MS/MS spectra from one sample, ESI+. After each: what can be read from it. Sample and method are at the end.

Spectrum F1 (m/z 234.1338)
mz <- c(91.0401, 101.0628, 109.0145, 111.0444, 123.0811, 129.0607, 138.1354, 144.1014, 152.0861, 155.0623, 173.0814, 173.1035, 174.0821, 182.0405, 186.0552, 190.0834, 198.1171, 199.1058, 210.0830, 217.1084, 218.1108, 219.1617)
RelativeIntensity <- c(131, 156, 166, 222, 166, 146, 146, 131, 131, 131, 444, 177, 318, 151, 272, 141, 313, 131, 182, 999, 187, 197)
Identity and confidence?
Best ion formula, uncertain: C10H20NO5+. This scan alone may not settle the call. Some main peaks are unassigned, so the spectrum may be mixed. It comes off at 211 s.

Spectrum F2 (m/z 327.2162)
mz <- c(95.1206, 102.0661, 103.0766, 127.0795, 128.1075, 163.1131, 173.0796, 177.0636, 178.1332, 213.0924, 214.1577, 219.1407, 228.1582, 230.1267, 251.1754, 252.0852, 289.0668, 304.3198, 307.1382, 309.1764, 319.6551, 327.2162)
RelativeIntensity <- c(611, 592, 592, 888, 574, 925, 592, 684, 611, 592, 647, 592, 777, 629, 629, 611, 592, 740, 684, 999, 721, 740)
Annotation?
Best ion formula, uncertain: C18H31O5+. This scan alone may not settle the call. Some main peaks are unassigned, so the spectrum may be mixed. It comes off at 208 s.

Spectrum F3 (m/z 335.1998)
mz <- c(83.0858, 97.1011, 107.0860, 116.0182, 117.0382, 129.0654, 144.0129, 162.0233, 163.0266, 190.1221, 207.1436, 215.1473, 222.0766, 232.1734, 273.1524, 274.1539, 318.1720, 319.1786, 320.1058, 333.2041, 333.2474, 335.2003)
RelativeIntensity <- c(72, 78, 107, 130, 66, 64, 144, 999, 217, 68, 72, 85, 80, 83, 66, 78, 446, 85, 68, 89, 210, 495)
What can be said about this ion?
Formula candidates: C15H31N2O4S+ (78% of fragment height). If right, neutral C15H30N2O4S, [M+H]+. Assuming C15H31N2O4S+: fragment formulas: 318.1720 C15H28NO4S+, 273.1524 C14H25O3S+, 232.1734 C12H26NOS+, 215.1473 C12H23OS+, 207.1436 C10H23O2S+, 190.1221 C12H16NO+, 162.0233 C5H8NO3S+, 144.0129 C5H6NO2S+, 129.0654 C5H9N2O2+, 117.0382 C5H9OS+, 116.0182 C4H6NOS+, 107.0860 C8H11+, 97.1011 C7H13+, 83.0858 C6H11+. Neutral losses: NH3 to 318.1720. It comes off at 220 s.

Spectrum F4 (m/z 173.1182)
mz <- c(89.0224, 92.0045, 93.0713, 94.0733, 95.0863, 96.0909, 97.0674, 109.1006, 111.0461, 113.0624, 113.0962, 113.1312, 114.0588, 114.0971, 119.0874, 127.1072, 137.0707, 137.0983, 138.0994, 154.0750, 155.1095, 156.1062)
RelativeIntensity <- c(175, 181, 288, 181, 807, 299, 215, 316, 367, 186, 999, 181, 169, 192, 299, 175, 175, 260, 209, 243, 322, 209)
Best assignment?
Best ion formula, uncertain: C9H17O3+. It comes off at 215 s.

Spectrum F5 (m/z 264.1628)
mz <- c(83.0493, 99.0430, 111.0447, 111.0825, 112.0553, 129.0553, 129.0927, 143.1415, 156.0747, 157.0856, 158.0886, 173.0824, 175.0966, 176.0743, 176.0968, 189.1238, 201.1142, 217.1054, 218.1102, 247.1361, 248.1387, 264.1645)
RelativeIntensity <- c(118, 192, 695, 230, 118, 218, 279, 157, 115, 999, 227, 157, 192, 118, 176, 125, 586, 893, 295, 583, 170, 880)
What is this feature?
Neutral losses: NH3 to 247.1361. Low-mass fragments fit 129.0927 C7H13O2+. It comes off at 199 s.

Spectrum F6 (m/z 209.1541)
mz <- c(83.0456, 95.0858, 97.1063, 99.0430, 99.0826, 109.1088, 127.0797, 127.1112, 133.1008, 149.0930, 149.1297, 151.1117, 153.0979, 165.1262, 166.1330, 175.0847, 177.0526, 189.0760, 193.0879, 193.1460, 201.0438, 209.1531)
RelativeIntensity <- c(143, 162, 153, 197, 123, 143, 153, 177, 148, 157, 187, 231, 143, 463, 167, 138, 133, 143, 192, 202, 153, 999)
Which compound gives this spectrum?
Composition C13H21O2+; not identified further. It comes off at 211 s.

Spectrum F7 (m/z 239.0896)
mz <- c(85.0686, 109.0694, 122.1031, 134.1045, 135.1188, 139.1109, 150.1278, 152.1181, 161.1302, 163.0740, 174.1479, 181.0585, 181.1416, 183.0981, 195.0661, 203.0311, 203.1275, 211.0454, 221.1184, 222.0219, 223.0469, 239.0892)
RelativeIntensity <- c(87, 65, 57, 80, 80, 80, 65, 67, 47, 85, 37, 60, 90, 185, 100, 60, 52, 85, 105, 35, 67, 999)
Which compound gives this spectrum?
Composition C10H16NaO5+; not identified further. This ion alone may not settle the call. It comes off at 199 s.

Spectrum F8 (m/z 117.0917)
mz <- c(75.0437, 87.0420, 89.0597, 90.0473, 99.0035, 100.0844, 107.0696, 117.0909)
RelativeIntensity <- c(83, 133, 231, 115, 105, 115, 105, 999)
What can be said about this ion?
Ion C6H13O2+, likely [M+H]+ of C6H12O2; structure open. It comes off at 206 s.

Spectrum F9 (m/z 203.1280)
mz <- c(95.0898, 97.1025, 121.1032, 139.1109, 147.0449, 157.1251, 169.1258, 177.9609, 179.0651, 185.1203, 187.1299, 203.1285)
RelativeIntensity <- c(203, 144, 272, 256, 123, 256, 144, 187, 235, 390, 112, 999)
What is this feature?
Composition C10H19O4+; not identified further. It comes off at 212 s.

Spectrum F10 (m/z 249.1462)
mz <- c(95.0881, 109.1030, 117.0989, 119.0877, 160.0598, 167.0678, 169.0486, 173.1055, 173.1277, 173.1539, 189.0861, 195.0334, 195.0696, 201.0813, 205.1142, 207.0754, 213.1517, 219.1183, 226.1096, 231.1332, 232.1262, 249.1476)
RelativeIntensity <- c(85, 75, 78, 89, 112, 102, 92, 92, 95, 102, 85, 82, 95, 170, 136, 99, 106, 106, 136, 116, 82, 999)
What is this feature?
Composition C13H22NaO3+; not identified further. This ion alone may not settle the call. It comes off at 214 s.

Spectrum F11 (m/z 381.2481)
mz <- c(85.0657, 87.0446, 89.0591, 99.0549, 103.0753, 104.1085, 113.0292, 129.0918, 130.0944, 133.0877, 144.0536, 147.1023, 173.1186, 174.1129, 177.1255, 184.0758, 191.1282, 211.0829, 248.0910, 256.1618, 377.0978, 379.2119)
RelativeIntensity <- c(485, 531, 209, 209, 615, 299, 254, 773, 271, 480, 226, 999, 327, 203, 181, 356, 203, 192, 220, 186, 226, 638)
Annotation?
Low-mass fragments fit 104.1085 C5H14NO+, 89.0591 C4H9O2+, 87.0446 C4H7O2+. Commonly read as 104.1085 (choline), 89.0591 (polyethylene glycol unit), though other structures fit. It comes off at 210 s.

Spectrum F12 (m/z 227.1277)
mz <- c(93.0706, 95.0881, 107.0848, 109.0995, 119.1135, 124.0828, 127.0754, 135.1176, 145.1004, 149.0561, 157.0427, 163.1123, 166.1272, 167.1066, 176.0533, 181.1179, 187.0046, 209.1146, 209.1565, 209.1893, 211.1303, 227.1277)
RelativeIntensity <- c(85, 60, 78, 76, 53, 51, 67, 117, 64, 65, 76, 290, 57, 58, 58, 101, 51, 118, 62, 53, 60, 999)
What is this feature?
Composition C12H19O4+; not identified further. It comes off at 221 s.

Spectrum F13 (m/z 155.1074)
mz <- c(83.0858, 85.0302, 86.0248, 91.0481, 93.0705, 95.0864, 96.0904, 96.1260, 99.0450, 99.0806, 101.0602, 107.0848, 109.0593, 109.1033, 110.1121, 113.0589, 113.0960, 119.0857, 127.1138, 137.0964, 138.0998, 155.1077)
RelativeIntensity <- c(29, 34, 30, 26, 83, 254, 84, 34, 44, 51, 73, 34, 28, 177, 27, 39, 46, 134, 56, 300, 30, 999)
label <- c("C6H11+ loss of C3H4O2", "C4H5O2+ loss of C5H10", NA, NA, "C7H9+ loss of C2H6O2", "C7H11+ loss of C2H4O2", NA, NA, "C5H7O2+ loss of C4H8", "C6H11O+ loss of C3H4O", "C5H9O2+ loss of C4H6", "C8H11+ loss of CH4O2", NA, NA, NA, "C6H9O2+ loss of C3H6", "C7H13O+ loss of C2H2O", "C9H11+ loss of 2 H2O", NA, "C9H13O+ loss of H2O", NA, "precursor")
Annotation?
Ion C9H15O2+, likely [M+H]+ of C9H14O2; structure open. It comes off at 214 s.
Structure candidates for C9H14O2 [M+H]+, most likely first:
5-pent-1-enyloxolan-2-one, CCCC=CC1CCC(=O)O1, p=13%
5-(3-methylbut-1-enyl)oxolan-2-one, CC(C)C=CC1CCC(=O)O1, p=4%
not listed, p=83%

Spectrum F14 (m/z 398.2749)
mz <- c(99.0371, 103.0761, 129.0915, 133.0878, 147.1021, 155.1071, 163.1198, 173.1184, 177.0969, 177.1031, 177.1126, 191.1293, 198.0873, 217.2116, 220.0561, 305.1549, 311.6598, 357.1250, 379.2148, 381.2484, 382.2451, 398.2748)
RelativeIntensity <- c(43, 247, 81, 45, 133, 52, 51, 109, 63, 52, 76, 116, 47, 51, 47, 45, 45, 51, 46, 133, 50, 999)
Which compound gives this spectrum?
Formula candidates: C18H40NO8+ (67% of fragment height). Neutral losses: NH3 to 381.2484. It comes off at 212 s.

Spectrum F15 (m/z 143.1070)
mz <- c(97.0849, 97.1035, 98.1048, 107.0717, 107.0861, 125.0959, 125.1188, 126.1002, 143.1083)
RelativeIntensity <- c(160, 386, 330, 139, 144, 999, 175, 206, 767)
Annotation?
Composition C8H15O2+; not identified further. This scan alone may not settle the call. It comes off at 202 s.

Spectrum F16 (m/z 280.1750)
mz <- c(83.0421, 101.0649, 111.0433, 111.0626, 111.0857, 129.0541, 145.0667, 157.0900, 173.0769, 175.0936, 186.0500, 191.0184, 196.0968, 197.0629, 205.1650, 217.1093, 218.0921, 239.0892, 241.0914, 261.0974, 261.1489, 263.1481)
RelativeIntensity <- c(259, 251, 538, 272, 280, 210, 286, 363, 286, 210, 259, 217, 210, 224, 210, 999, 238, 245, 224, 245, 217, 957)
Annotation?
Formula candidates: C12H26NO6+ (33% of fragment height). Neutral losses: NH3 to 263.1481. It comes off at 201 s.

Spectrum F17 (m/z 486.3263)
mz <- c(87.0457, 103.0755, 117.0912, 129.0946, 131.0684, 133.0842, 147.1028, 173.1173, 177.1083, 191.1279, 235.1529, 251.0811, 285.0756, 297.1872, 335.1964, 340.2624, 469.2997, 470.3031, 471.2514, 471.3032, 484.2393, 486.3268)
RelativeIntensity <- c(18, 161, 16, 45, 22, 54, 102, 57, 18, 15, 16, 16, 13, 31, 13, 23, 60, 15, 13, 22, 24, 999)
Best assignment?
Neutral losses: NH3 to 469.2997. Low-mass fragments fit 87.0457 C4H7O2+. It comes off at 220 s.

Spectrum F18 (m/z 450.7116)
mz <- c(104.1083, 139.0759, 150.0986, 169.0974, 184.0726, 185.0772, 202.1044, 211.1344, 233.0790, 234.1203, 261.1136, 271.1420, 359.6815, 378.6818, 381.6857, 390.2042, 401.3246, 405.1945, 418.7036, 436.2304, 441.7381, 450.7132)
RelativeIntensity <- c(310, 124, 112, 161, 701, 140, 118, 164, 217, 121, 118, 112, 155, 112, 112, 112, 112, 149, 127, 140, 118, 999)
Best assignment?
Low-mass fragments fit 104.1083 C5H14NO+. Commonly read as 104.1083 (choline), though other structures fit. It comes off at 205 s.

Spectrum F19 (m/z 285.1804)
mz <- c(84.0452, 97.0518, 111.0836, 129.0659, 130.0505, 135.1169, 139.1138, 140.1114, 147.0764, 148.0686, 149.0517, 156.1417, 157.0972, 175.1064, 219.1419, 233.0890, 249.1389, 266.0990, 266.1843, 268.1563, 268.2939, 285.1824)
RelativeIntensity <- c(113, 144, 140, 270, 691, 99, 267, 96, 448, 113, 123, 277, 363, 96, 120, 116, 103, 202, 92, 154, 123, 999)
label <- c("C4H6NO+", NA, NA, "C5H9N2O2+ loss of C9H16O2", "C5H8NO3+ loss of C9H17NO", "C10H15+ loss of C4H10N2O4", NA, NA, "C5H11N2O3+ loss of C9H14O", NA, NA, NA, "C7H13N2O2+ loss of C7H12O2", "C7H15N2O3+ loss of C7H10O", NA, NA, NA, NA, NA, "C14H22NO4+ loss of NH3", NA, "precursor")
What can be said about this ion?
Ion C14H25N2O4+, likely [M+H]+ of C14H24N2O4; structure open. It comes off at 213 s.

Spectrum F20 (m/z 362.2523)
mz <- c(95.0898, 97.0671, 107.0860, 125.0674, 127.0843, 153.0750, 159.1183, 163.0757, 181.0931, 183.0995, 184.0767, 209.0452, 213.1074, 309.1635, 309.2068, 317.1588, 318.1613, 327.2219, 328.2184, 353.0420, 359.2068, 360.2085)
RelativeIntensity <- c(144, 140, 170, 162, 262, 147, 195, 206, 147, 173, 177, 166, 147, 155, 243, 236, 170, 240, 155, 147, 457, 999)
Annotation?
Composition C18H36NO6+; not identified further. This scan alone may not settle the call. Some main peaks are unassigned, so the spectrum may be mixed. It comes off at 204 s.

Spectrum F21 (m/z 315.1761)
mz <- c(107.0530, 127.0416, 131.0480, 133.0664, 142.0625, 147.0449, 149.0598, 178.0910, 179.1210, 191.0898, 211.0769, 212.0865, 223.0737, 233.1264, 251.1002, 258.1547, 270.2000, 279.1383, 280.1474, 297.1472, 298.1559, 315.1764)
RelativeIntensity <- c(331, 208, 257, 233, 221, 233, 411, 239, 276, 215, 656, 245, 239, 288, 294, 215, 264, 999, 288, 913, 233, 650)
label <- c("C4H11OS+", NA, "C9H7O+ loss of C6H20N2O2S", NA, NA, "C9H7O2+ loss of C6H20N2OS", "C9H9O2+ loss of C6H18N2OS", "C7H16NO2S+ loss of C8H11NO", "C7H19N2OS+ loss of C8H8O2", "C12H15S+ loss of C3H12N2O3", "C11H15O2S+ loss of C4H12N2O", NA, NA, "C13H17N2O2+ loss of C2H10OS", NA, "C13H24NO2S+ loss of C2H3NO", NA, NA, NA, NA, NA, "precursor")
Best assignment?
Best ion formula, uncertain: C15H27N2O3S+. This ion alone may not settle the call. It comes off at 199 s.

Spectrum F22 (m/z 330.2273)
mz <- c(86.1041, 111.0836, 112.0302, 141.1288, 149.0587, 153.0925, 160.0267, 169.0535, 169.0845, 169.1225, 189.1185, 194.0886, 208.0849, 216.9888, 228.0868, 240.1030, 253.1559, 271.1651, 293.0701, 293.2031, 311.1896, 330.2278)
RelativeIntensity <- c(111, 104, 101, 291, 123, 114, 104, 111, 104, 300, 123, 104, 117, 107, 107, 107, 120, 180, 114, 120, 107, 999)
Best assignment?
Best ion formula, uncertain: C17H32NO5+. It comes off at 202 s.

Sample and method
Species: Homo sapiens
Instrument: maXis
Sample: clinical group: healthy; material: skin swab, armpit; time: Week 10; method: reverse phase C18, positive ESI, Maxis Impact II
Data set: Lululemon clothes study
Repository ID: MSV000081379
